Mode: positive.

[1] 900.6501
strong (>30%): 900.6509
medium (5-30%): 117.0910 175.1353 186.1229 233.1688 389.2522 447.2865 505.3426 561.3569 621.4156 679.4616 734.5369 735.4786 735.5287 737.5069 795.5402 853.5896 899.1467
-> Fragments with one fitting formula: 117.0910 C6H13O2+. RT = 9.3 min

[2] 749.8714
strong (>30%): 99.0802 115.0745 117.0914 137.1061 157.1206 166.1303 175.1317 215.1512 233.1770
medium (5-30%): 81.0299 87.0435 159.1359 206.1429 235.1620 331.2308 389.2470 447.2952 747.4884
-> Fragments with one fitting formula: 117.0914 C6H13O2+, 87.0435 C4H7O2+. RT = 9.3 min

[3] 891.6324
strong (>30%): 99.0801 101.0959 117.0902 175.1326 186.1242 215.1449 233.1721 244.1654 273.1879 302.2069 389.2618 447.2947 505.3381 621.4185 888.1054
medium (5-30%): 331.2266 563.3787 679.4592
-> Fragments with one fitting formula: 101.0959 C6H13O+. RT = 9.3 min

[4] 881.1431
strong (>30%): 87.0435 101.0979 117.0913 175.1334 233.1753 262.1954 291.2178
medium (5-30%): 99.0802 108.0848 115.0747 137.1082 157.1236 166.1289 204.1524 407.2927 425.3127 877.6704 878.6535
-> Fragments with one fitting formula: 117.0913 C6H13O2+, 87.0435 C4H7O2+. RT = 9.3 min

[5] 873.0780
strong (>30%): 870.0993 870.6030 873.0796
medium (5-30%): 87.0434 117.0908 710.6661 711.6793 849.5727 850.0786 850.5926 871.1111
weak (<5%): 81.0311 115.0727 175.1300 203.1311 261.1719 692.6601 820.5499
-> Fragments with one fitting formula: 117.0908 C6H13O2+, 87.0434 C4H7O2+. RT = 9.4 min

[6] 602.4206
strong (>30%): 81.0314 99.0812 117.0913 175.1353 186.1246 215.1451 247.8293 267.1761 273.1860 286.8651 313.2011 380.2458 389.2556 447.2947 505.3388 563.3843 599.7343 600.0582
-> Fragments with one fitting formula: 117.0913 C6H13O2+. RT = 9.4 min

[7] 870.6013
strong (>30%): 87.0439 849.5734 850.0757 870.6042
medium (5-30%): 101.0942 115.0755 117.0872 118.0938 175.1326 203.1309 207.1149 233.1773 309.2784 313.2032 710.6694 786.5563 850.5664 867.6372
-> Fragments with one fitting formula: 115.0755 C6H11O2+, 87.0439 C4H7O2+. RT = 9.4 min

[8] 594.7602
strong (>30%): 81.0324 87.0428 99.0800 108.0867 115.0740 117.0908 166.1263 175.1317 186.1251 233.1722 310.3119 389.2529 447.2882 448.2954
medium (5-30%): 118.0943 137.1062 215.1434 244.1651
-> Fragments with one fitting formula: 117.0908 C6H13O2+. RT = 9.4 min

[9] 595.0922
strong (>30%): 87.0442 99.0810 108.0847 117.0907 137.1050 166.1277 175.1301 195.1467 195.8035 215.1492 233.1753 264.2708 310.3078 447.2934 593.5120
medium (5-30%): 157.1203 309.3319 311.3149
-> Fragments with one fitting formula: 99.0810 C6H11O+, 87.0442 C4H7O2+. RT = 9.4 min

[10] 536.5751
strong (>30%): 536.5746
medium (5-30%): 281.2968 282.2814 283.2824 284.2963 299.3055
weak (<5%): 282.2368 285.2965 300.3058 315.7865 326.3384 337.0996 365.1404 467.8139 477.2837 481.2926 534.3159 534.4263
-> Tentative composition C36H74NO+. This scan alone may not settle the call. RT = 9.4 min

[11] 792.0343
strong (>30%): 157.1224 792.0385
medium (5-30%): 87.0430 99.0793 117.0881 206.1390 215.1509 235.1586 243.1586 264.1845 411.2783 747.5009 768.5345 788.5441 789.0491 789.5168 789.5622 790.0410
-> Fragments with one fitting formula: 157.1224 C9H17O2+. RT = 9.4 min

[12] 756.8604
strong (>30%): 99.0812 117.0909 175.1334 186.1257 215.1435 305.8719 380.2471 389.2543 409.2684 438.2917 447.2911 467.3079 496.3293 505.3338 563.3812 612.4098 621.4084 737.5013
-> Fragments with one fitting formula: 117.0909 C6H13O2+. RT = 9.4 min

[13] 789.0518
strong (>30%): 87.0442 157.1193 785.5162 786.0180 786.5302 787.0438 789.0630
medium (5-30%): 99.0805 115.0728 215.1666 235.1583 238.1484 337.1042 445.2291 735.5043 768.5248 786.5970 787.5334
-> Fragments with one fitting formula: 99.0805 C6H11O+, 87.0442 C4H7O2+. RT = 9.4 min

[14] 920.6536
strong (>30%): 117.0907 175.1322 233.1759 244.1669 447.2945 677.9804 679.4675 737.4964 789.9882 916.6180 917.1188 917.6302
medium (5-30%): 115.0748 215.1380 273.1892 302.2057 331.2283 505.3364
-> No annotation. RT = 9.5 min

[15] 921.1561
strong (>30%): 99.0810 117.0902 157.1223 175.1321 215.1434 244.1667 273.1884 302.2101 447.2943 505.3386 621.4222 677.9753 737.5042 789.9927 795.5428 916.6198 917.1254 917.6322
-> Fragments with one fitting formula: 157.1223 C9H17O2+, 99.0810 C6H11O+. RT = 9.5 min

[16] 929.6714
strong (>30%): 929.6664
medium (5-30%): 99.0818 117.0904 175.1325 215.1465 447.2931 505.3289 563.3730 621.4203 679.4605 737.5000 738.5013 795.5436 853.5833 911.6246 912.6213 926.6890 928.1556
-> No confident match or formula. RT = 9.5 min

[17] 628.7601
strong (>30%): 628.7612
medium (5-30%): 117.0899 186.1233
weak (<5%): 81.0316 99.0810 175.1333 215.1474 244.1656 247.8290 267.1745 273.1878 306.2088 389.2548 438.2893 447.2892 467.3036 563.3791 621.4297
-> Likely inorganic or metal-containing ion. This scan alone may not settle the call. Estimated probability 0.75. RT = 9.5 min

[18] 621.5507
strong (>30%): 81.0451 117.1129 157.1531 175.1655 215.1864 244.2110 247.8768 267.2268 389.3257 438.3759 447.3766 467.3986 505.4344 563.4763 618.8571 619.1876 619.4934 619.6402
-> Fragments with one fitting formula: 117.1129 C4H13N4+, 81.0451 C4H5N2+. RT = 9.6 min

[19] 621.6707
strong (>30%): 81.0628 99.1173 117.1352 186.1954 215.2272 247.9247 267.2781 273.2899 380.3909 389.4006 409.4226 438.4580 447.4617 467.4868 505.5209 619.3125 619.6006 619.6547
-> Fragments with one fitting formula: 99.1173 C7H15+. RT = 9.6 min

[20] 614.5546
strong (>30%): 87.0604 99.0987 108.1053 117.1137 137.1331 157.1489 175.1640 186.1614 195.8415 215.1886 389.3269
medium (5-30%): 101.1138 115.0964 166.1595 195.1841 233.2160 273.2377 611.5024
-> Fragments with one fitting formula: 166.1595 C11H20N+, 137.1331 C10H17+, 117.1137 C4H13N4+. RT = 9.6 min

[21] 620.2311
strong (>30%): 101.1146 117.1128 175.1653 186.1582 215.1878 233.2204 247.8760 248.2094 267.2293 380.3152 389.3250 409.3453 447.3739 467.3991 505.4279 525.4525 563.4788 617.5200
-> Fragments with one fitting formula: 117.1128 C4H13N4+. RT = 9.6 min

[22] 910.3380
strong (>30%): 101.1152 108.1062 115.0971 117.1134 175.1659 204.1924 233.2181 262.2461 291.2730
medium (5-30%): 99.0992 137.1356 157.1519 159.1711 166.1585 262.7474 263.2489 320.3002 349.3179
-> Fragments with one fitting formula: 166.1585 C11H20N+, 117.1134 C4H13N4+, 115.0971 C4H11N4+. RT = 9.6 min

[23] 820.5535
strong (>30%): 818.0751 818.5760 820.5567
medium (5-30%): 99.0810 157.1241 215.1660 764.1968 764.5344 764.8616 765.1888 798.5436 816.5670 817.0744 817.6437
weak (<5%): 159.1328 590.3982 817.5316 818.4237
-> Fragments with one fitting formula: 99.0810 C6H11O+. RT = 9.6 min

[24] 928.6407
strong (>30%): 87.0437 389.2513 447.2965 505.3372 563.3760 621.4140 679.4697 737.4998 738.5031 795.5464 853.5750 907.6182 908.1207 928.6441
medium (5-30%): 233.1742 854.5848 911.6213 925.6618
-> Fragments with one fitting formula: 87.0437 C4H7O2+. RT = 9.6 min

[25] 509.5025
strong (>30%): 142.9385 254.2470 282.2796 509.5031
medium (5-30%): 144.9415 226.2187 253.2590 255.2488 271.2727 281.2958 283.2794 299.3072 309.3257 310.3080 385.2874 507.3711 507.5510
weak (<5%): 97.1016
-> Tentatively N-[2-(tetradecanoylamino)ethyl]hexadecanamide, CCCCCCCCCCCCCCCC(=O)NCCNC(=O)CCCCCCCCCCCCC or a related isomer (C32H64N2O2, [M+H]+). Estimated probability 0.60. RT = 9.7 min.
Annotated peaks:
- 97.1016 C7H13+
- 254.2470 C16H32NO+
- 271.2727 C16H35N2O+
- 281.2958 C18H37N2+
- 282.2796 C18H36NO+
- 309.3257 C20H41N2+
- 509.5031 C32H65N2O2+ (precursor)
Candidates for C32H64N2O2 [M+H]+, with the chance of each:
- N-[2-(tetradecanoylamino)ethyl]hexadecanamide, CCCCCCCCCCCCCCCC(=O)NCCNC(=O)CCCCCCCCCCCCC, p=60%
- none of these, p=40%

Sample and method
Source: Homo sapiens
Acquired on: maXis
Study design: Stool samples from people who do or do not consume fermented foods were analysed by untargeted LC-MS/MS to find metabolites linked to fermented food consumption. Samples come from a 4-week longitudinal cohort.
Material: feces
Title: Danone fermentation study
MassIVE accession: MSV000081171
